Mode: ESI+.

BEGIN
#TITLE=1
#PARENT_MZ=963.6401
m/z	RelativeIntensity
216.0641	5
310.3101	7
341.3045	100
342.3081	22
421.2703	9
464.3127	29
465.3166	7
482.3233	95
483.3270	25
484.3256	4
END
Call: Composition C46H97N2O14P2+; not identified further. tR 7.1 min.

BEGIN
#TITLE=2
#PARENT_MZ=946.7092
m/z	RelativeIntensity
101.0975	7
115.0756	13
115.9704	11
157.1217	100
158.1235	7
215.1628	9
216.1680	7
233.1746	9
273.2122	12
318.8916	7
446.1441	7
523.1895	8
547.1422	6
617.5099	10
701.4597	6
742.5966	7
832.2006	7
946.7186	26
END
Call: Fragments with one fitting formula: 115.0756 C6H11O2+. No formula scored well. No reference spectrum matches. tR 8.3 min.

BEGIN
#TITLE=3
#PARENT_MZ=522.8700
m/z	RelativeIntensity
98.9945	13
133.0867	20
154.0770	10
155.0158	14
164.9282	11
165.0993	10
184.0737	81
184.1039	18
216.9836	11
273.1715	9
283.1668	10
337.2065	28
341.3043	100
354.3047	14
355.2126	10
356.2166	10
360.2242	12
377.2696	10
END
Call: Fragments with one fitting formula: 133.0867 C6H13O3+. Often a marker: 133.0867 (polyethylene glycol unit); isomers are possible. No formula scored well. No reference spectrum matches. tR 7.6 min.

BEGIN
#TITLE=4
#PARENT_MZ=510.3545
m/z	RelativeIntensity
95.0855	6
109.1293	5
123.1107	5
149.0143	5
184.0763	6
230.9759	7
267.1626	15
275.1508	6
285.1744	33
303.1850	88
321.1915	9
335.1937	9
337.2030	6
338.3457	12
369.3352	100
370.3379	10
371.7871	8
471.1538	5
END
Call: Composition C25H53NO7P+; not identified further. tR 7.7 min.

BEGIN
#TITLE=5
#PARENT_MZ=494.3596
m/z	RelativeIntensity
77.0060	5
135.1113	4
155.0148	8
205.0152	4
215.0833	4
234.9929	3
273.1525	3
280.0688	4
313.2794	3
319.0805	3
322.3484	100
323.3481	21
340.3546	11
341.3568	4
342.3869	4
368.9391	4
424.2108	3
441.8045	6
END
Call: No formula scored well. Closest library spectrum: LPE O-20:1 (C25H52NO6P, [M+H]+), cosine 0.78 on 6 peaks; too weak to name it. tR 7.9 min.

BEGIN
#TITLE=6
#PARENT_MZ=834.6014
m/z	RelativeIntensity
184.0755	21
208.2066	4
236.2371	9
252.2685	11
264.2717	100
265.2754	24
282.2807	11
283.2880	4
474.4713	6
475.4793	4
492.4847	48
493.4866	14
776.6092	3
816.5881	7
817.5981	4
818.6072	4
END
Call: Tentative composition C48H85NO8P+. A better scan would help confirm this. tR 9.0 min.

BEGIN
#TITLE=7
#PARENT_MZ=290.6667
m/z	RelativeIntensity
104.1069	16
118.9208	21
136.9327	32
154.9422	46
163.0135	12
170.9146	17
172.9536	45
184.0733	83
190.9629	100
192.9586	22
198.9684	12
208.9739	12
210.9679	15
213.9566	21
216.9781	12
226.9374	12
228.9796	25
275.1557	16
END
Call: Likely inorganic or metal-containing ion. (p = 0.65). tR 7.1 min.

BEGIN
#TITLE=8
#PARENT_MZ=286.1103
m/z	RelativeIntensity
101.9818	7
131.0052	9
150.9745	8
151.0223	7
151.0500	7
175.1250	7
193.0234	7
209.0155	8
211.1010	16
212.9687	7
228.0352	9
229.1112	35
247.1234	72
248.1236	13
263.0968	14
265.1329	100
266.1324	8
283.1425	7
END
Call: No formula scored well. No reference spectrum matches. tR 6.2 min.

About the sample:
Species: Homo sapiens
MS platform: maXis
Run details: method: positive ESI, C18 RP-UPLC, maXis Impact, 10 uL injection; material: breast milk; extract: methanol-water (4:1); clinical group: healthy
MassIVE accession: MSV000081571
